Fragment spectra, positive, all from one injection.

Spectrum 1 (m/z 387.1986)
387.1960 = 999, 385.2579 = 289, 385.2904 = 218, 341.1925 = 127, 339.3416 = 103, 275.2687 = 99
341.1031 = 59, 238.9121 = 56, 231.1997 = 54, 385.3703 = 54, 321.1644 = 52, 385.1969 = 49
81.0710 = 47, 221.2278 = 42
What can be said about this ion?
Precursor loses CH2O2 to 341.1925. Elutes at 13.8 min.

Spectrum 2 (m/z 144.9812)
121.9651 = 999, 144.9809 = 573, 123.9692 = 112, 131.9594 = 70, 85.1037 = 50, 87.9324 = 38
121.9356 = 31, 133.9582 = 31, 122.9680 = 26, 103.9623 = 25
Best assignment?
Likely inorganic or metal-containing ion. Confidence 0.80. Elutes at 13.8 min.

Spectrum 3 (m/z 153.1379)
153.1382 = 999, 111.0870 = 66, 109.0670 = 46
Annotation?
The ion is C9H17N2+. A better scan would help confirm this. Elutes at 13.9 min.

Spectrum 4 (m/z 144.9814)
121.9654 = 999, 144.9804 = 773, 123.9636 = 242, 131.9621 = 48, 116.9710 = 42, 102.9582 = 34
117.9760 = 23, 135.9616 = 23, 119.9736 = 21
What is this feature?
Likely inorganic or metal-containing ion. Confidence 0.80. Elutes at 13.9 min.

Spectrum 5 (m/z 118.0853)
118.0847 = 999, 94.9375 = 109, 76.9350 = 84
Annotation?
Ion formula probably C5H12NO2+. Elutes at 13.9 min.

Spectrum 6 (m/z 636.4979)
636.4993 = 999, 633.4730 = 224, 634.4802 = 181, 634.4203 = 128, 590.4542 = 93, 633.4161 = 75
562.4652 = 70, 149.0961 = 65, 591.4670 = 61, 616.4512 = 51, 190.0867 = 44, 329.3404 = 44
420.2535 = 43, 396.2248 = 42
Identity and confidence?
Ion formula probably C41H66NO4+. A better scan would help confirm this. Elutes at 13.9 min.

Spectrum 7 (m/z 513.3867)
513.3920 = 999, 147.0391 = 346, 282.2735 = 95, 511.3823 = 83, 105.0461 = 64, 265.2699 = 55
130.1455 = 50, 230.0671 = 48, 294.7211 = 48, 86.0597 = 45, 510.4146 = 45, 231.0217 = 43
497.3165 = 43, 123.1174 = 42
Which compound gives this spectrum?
Low-mass fragments fit 86.0597 C4H8NO+. Elutes at 14.0 min.

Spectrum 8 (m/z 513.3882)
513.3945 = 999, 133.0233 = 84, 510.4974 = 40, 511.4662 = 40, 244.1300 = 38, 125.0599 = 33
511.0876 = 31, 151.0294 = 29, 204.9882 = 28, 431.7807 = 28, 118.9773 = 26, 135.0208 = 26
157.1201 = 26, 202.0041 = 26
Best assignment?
Low-mass fragments fit 125.0599 C7H9O2+. Elutes at 14.1 min.

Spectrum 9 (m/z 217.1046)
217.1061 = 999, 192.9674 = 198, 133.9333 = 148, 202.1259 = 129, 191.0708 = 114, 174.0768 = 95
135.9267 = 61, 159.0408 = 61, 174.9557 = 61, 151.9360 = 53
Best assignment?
Likely inorganic or metal-containing ion. A better scan would help confirm this. Confidence 0.76. Elutes at 14.2 min.

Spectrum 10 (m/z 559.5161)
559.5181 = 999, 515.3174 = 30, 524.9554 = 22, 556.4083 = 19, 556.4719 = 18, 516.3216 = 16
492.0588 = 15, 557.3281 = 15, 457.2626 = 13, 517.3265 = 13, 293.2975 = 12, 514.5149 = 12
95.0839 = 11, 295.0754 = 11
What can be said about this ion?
The ion is C34H68N2NaO2+. Another ion of the same compound would help confirm this. Elutes at 14.2 min.

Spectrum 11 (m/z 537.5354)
282.2784 = 999 = C18H36NO+, 537.5345 = 437 = precursor, 281.2959 = 144, 299.3021 = 137, 283.2868 = 110, 535.2921 = 30
300.3064 = 29, 321.1791 = 29, 231.2597 = 26, 284.2869 = 26, 233.1069 = 25, 271.2731 = 25
274.3034 = 25, 299.2763 = 25
Annotation?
Tentatively N-[2-(hexadecanoylamino)ethyl]hexadecanamide, CCCCCCCCCCCCCCCC(=O)NCCNC(=O)CCCCCCCCCCCCCCC or a related isomer (C34H68N2O2, [M+H]+). Class: Fatty Acyls. A better scan would help confirm this. Confidence 0.66. Elutes at 14.2 min.
Possible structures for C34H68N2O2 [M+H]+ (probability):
0.66 N-[2-(hexadecanoylamino)ethyl]hexadecanamide, CCCCCCCCCCCCCCCC(=O)NCCNC(=O)CCCCCCCCCCCCCCC
0.34 not listed

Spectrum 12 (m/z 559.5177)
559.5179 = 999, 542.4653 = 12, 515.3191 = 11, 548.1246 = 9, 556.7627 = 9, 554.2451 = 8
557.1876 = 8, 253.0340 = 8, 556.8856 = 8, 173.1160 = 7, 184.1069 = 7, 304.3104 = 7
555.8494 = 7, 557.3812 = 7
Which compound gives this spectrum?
The ion is C34H68N2NaO2+. Another ion of the same compound would help confirm this. Elutes at 14.2 min.

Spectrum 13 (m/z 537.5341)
282.2781 = 999 = C18H36NO+, 537.5343 = 660 = precursor, 283.2809 = 216, 299.3054 = 190 = C18H39N2O+, 281.2956 = 179 = C18H37N2+, 300.3100 = 45
282.2225 = 29, 284.2850 = 24
Annotation?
Tentatively N-[2-(hexadecanoylamino)ethyl]hexadecanamide, CCCCCCCCCCCCCCCC(=O)NCCNC(=O)CCCCCCCCCCCCCCC or a related isomer (C34H68N2O2, [M+H]+). Class: Fatty Acyls. Confidence 0.51. Elutes at 14.2 min.
Possible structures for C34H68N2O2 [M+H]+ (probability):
0.40 N-[2-(hexadecanoylamino)ethyl]hexadecanamide, CCCCCCCCCCCCCCCC(=O)NCCNC(=O)CCCCCCCCCCCCCCC
0.60 not listed

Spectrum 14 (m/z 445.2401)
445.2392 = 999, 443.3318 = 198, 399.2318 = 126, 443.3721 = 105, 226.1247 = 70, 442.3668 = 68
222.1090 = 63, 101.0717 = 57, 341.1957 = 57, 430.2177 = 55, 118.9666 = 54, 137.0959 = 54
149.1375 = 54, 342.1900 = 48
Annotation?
Precursor loses CH2O2 to 399.2318. Low-mass fragments fit 137.0959 C9H13O+. Elutes at 14.2 min.

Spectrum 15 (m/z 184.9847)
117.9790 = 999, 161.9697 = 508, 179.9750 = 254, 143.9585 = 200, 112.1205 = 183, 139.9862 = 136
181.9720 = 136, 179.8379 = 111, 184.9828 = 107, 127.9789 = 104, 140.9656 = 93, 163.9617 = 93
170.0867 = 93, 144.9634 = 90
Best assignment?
Likely inorganic or metal-containing ion. Confidence 0.80. Elutes at 14.3 min.

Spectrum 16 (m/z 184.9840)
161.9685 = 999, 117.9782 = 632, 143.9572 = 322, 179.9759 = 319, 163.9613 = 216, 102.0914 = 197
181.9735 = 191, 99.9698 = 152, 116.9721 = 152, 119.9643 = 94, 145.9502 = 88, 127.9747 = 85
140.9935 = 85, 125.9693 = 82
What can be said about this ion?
Likely inorganic or metal-containing ion. Confidence 0.80. Elutes at 14.4 min.

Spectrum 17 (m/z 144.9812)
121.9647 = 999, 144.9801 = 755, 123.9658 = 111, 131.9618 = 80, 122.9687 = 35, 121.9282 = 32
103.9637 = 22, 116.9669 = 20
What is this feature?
Likely inorganic or metal-containing ion. Confidence 0.80. Elutes at 14.4 min.

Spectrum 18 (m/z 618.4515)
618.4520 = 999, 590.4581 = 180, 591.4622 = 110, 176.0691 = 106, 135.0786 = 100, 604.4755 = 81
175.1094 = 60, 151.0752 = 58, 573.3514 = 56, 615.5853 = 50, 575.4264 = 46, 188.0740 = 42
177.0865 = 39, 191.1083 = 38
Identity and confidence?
Ion formula probably C40H60NO4+. Elutes at 14.4 min.

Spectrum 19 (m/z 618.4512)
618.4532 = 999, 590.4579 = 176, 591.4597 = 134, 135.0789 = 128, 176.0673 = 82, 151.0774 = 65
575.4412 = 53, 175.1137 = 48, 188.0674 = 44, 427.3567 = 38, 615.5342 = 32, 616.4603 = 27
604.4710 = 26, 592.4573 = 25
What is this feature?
Precursor loses CO to 590.4579, HNCO to 575.4412. Elutes at 14.4 min.

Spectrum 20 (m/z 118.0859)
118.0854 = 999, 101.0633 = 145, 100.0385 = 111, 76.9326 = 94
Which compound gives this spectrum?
The ion is C5H12NO2+. Elutes at 14.4 min.

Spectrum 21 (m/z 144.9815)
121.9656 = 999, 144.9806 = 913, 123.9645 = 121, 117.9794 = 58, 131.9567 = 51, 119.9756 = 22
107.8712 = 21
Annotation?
Likely inorganic or metal-containing ion. Confidence 0.80. Elutes at 14.4 min.

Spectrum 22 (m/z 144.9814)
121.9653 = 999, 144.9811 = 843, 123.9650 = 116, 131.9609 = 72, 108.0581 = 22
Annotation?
Likely inorganic or metal-containing ion. Confidence 0.80. Elutes at 14.5 min.

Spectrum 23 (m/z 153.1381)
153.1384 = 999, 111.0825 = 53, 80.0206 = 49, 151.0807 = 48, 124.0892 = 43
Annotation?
Ion formula probably C9H17N2+. Elutes at 14.5 min.

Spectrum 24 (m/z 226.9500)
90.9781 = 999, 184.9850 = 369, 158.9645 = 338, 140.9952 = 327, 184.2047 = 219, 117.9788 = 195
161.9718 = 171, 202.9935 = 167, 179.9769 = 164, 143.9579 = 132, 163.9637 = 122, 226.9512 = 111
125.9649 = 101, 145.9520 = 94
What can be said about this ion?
Likely inorganic or metal-containing ion. A better scan would help confirm this. Confidence 0.77. Elutes at 14.6 min.

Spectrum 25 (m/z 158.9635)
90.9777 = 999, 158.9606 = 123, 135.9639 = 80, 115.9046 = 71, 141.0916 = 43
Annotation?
Likely inorganic or metal-containing ion. A better scan would help confirm this. Confidence 0.77. Elutes at 14.6 min.

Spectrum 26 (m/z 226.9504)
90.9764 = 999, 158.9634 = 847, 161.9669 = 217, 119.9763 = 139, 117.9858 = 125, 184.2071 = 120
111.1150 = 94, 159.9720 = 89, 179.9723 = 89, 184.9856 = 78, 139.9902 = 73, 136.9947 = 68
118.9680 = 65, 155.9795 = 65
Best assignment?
Likely inorganic or metal-containing ion. Confidence 0.80. Elutes at 14.6 min.

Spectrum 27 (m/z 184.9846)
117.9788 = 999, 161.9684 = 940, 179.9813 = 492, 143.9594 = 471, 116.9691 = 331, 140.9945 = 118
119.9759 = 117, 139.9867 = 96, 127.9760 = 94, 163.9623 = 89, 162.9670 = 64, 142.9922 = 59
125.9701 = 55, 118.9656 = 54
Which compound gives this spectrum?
Likely inorganic or metal-containing ion. Confidence 0.80. Elutes at 14.7 min.

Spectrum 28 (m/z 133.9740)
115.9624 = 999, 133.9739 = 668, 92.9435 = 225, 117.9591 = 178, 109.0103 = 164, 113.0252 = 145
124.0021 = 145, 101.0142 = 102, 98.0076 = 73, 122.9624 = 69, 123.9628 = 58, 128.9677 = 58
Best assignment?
Likely inorganic or metal-containing ion. A better scan would help confirm this. Confidence 0.74. Elutes at 14.7 min.

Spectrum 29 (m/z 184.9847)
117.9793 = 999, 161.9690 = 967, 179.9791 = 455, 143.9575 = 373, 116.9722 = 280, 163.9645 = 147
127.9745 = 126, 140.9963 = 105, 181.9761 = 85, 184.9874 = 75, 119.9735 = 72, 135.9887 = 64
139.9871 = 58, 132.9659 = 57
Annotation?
Likely inorganic or metal-containing ion. Confidence 0.80. Elutes at 14.7 min.

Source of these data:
Organism or sample type: Mus musculus
Acquired on: Bruker impact HD (Q-TOF)
Preparation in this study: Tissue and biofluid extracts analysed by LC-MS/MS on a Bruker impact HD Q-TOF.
Time: embryonic day 17.5
Material: feces
Treatment: saline (vehicle control)
Study: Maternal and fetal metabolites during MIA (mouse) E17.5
Tags: Microbiome, pregnancy, fetomaternal
Repository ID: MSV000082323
